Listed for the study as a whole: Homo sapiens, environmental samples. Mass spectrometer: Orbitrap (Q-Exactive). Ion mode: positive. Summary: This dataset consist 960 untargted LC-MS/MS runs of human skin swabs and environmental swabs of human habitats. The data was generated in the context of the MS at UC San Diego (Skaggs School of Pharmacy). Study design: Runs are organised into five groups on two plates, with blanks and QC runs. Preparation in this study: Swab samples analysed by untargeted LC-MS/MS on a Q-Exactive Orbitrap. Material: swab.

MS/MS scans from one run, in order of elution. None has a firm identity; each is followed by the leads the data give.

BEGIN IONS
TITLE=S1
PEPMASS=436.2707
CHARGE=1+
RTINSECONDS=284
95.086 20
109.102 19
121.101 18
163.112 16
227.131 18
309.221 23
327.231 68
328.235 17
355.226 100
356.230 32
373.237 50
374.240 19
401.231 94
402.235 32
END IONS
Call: [M+NH4]+ of C24H34O6; a weak lead is CC(C)C1=CC23CCC4C(C)(C(=O)O)CCCC4(C)C2CC1C(C(=O)O)C3C(=O)O or something close to it. Estimated probability 0.50.
Chance of each structure for C24H34O6 [M+NH4]+: CC(C)C1=CC23CCC4C(C)(C(=O)O)CCCC4(C)C2CC1C(C(=O)O)C3C(=O)O: 0.18; something else: 0.82
Fragment ions: 401.231 C24H33O5+ (loss of H2O + NH3); 373.237 C23H33O4+ (loss of CH5NO2); 355.226 C23H31O3+ (loss of CH7NO3); 327.231 C22H31O2+; 309.221 C22H29O+; 227.131 C15H17NO+•; 163.112 C11H15O+; 121.101 C9H13+; 109.102 C8H13+; 95.086 C7H11+

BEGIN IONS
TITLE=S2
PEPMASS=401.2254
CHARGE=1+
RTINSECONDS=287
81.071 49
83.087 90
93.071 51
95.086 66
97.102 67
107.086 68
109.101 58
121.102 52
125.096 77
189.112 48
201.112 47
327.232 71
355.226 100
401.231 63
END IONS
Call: Low-mass fragments fit 121.102 C9H13+, 109.101 C8H13+, 107.086 C8H11+, 97.102 C7H13+, 95.086 C7H11+.

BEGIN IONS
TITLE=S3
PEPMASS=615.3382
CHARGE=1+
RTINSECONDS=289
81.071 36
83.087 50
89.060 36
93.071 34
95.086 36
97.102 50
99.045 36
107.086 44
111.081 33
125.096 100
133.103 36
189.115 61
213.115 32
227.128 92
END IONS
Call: Low-mass fragments fit 111.081 C7H11O+, 107.086 C8H11+, 99.045 C5H7O2+, 97.102 C7H13+, 95.086 C7H11+, 89.060 C4H9O2+, 81.071 C6H9+. Possible markers: 89.060 (polyethylene glycol unit).

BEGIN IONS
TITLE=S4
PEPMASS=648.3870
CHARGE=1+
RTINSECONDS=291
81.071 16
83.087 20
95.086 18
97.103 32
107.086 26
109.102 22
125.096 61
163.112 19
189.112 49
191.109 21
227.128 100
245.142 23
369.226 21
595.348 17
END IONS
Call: Low-mass fragments fit 109.102 C8H13+, 107.086 C8H11+, 95.086 C7H11+.

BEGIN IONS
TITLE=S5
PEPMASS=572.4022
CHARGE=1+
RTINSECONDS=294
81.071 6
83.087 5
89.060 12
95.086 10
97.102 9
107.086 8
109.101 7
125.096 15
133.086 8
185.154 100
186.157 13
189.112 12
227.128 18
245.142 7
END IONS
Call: [M+NH4]+ of C27H54O11, probably CCCCCCCCC(=O)OCCOCCOCCOCCOCCOCCOCCOCCOCCO. Estimated probability 0.71.
Chance of each structure for C27H54O11 [M+NH4]+: CCCCCCCCC(=O)OCCOCCOCCOCCOCCOCCOCCOCCOCCO: 0.71; something else: 0.29
Fragment ions: 227.128 C12H19O4+; 189.112 C9H17O4+; 185.154 C11H21O2+ (piece *CCOC(=O)CCCCCCCC); 133.086 C6H13O3+ (piece *CCOCCOCCO); 109.101 C8H13+; 107.086 C8H11+; 97.102 C7H13+; 95.086 C7H11+; 89.060 C4H9O2+ (piece *CCOCCO); 81.071 C6H9+

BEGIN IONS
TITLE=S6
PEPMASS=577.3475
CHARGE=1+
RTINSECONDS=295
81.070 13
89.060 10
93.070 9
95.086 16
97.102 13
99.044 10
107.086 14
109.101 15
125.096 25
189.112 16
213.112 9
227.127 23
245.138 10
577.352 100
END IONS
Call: Low-mass fragments fit 109.101 C8H13+, 107.086 C8H11+, 99.044 C5H7O2+, 97.102 C7H13+, 95.086 C7H11+, 93.070 C7H9+, 89.060 C4H9O2+, 81.070 C6H9+. Possible markers: 89.060 (polyethylene glycol unit). Ranked ion formulas (unconfirmed): C31H49N2O8+ (92% of fragment height).

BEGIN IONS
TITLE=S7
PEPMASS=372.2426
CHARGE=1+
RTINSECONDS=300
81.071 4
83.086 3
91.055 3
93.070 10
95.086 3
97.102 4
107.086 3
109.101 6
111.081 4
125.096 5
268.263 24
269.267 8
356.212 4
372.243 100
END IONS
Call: Ion formula probably C16H38NO6S+. This scan alone may not settle the call. Estimated probability 0.71.
Fragment ions: 372.243 precursor; 356.212 C15H34NO6S+ (loss of CH4); 111.081 C7H11O+; 109.101 C8H13+; 107.086 C8H11+; 97.102 C7H13+; 95.086 C7H11+; 93.070 C7H9+; 91.055 C7H7+; 83.086 C6H11+; 81.071 C6H9+

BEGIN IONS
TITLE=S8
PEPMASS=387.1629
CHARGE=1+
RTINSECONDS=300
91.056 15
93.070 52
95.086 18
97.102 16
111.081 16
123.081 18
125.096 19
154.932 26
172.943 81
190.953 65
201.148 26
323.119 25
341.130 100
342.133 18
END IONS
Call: Low-mass fragments fit 123.081 C8H11O+, 111.081 C7H11O+, 97.102 C7H13+, 95.086 C7H11+, 93.070 C7H9+.
